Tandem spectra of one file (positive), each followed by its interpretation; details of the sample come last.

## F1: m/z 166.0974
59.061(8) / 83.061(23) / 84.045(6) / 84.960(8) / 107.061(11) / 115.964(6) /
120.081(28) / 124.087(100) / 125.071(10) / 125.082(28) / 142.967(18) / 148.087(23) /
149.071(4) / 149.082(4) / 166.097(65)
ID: Likely formula C8H11N3O ([M+H]+, ion C8H12N3O+). (p = 0.86). RT = 9.1 min.
Candidates for C8H11N3O [M+H]+, with the chance of each: N-(2,5-dimethylpyrimidin-4-yl)acetamide, CC(=O)Nc1nc(C)ncc1C (in silico), p=0.09; CC(=O)Nc1cnc(C)nc1C (in silico), p=0.04; CC(=O)Nc1nc(C)cnc1C (in silico), p=0.04; not listed, p=0.83
Annotated peaks: 59.061: C2H7N2+; 83.061: C4H7N2+ (C4H5NO lost); 84.045: C4H6NO+ (C4H6N2 lost); 107.061: C6H7N2+ (C2H5NO lost); 124.087: C6H10N3+ (C2H2O lost); 125.071: C6H9N2O+ (C2H3N lost); 148.087: C8H10N3+ (H2O lost); 149.071: C8H9N2O+ (NH3 lost); 166.097: C8H12N3O+ precursor

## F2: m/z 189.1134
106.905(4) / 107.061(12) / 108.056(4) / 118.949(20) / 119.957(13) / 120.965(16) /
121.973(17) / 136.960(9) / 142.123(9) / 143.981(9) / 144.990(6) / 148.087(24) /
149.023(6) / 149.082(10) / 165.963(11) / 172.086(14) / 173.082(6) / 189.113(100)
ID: Tentative composition C10H13N4+. This scan alone may not settle the call. RT = 9.1 min

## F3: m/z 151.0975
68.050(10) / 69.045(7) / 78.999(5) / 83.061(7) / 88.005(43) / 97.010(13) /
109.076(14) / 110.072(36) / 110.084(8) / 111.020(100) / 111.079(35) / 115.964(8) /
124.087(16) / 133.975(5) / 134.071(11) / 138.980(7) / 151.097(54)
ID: Tentative composition C7H11N4+. RT = 9.1 min

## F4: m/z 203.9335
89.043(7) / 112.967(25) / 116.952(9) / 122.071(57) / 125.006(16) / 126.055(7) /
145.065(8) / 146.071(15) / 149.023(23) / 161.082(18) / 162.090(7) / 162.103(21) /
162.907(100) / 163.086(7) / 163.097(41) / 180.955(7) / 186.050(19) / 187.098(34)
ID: Formula: undetermined. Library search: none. RT = 9.2 min

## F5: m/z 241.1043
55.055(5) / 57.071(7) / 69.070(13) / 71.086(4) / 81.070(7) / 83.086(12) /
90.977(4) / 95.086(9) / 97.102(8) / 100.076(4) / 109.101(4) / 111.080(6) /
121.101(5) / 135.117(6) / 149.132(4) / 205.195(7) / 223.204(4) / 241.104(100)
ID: Likely formula C10H18O5 ([M+Na]+, ion C10H18NaO5+). (p = 0.76). RT = 9.2 min.
Annotated peaks: 55.055: C4H7+; 57.071: C4H9+; 69.070: C5H9+; 71.086: C5H11+; 81.070: C6H9+; 83.086: C6H11+; 95.086: C7H11+; 97.102: C7H13+; 109.101: C8H13+; 111.080: C7H11O+; 121.101: C9H13+; 241.104: C10H18NaO5+ precursor

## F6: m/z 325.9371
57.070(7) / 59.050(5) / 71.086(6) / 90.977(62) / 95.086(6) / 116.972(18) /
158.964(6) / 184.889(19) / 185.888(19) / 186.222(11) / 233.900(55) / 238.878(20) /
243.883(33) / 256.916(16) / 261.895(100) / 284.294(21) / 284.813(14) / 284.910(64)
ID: Likely inorganic or metal-containing ion. (p = 0.80). RT = 9.2 min

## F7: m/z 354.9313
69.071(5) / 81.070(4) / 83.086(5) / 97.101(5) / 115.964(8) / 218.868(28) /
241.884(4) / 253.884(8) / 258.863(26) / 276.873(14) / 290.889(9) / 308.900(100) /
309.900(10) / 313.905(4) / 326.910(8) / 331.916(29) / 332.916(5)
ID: Likely inorganic or metal-containing ion. (p = 0.80). RT = 9.2 min

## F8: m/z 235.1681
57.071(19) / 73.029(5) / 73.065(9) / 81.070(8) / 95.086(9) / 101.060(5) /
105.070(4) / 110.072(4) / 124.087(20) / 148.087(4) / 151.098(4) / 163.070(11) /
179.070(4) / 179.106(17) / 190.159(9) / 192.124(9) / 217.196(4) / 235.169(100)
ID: Tentative composition C15H23O2+. This scan alone may not settle the call. RT = 9.3 min

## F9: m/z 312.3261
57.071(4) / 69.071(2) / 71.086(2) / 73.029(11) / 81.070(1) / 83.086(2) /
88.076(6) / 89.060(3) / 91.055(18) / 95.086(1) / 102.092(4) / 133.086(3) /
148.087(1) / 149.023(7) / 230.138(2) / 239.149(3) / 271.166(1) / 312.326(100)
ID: Ion formula C20H42NO+; adduct and structure open. RT = 9.3 min

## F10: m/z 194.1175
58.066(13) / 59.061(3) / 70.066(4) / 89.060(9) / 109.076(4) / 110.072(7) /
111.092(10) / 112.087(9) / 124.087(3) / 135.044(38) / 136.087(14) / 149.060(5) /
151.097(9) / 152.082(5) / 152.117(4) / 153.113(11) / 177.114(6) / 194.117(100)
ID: Ion formula C11H16NO2+; adduct and structure open. RT = 9.4 min

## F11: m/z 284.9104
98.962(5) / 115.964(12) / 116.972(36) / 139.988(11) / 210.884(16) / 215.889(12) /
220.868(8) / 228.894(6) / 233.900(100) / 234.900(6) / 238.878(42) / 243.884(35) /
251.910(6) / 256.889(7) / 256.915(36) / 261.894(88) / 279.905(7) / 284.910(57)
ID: Likely inorganic or metal-containing ion. (p = 0.80). RT = 9.4 min

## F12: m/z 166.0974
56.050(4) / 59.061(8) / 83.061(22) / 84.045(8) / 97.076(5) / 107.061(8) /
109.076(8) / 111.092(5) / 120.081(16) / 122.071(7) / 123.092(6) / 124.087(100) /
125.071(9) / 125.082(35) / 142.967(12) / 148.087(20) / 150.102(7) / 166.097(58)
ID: Likely formula C8H11N3O ([M+H]+, ion C8H12N3O+). (p = 0.87). RT = 9.4 min.
Candidates for C8H11N3O [M+H]+, with the chance of each: N-(2,5-dimethylpyrimidin-4-yl)acetamide, CC(=O)Nc1nc(C)ncc1C (in silico), p=0.09; CC(=O)Nc1cnc(C)nc1C (in silico), p=0.04; CC(=O)Nc1nc(C)cnc1C (in silico), p=0.04; not listed, p=0.83
Annotated peaks: 56.050: C3H6N+; 59.061: C2H7N2+; 83.061: C4H7N2+ (C4H5NO lost); 84.045: C4H6NO+ (C4H6N2 lost); 97.076: C5H9N2+ (C3H3NO lost); 107.061: C6H7N2+ (C2H5NO lost); 109.076: C6H9N2+ (C2H3NO lost); 111.092: C6H11N2+ (C2HNO lost); 122.071: C6H8N3+ (C2H4O lost); 123.092: C7H11N2+ (HNCO lost); 124.087: C6H10N3+ (C2H2O lost); 125.071: C6H9N2O+ (C2H3N lost); 148.087: C8H10N3+ (H2O lost); 166.097: C8H12N3O+ precursor

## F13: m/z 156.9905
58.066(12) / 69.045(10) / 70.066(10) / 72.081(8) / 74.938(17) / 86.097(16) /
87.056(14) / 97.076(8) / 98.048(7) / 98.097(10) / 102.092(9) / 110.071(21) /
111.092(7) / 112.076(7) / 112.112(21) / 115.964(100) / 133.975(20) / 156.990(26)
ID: Formula: undetermined. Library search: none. RT = 9.4 min

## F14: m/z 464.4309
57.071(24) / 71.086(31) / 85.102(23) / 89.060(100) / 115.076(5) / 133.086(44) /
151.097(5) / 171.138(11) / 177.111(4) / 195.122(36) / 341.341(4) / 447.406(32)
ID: Tentatively 2-[2-[2-(2-octadecoxyethoxy)ethoxy]ethoxy]ethanol, CCCCCCCCCCCCCCCCCCOCCOCCOCCOCCO or a related isomer (C26H54O5, [M+NH4]+). Class: Organooxygen compounds. (p = 0.66). RT = 9.5 min.
Candidates for C26H54O5 [M+NH4]+, with the chance of each: 2-[2-[2-(2-octadecoxyethoxy)ethoxy]ethoxy]ethanol, CCCCCCCCCCCCCCCCCCOCCOCCOCCOCCO, p=0.66; not listed, p=0.34
Annotated peaks: 57.071: C4H9+; 71.086: C5H11+; 85.102: C6H13+; 115.076: C6H11O2+; 151.097: C6H15O4+; 171.138: C10H19O2+; 195.122: C8H19O5+; 447.406: C26H55O5+ (NH3 lost)

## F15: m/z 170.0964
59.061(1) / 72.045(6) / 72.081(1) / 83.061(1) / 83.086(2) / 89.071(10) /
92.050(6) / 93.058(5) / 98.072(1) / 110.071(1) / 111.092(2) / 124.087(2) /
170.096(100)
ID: Ion formula C12H12N+; adduct and structure open. RT = 9.5 min

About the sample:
Instrument: Q Exactive
Sample: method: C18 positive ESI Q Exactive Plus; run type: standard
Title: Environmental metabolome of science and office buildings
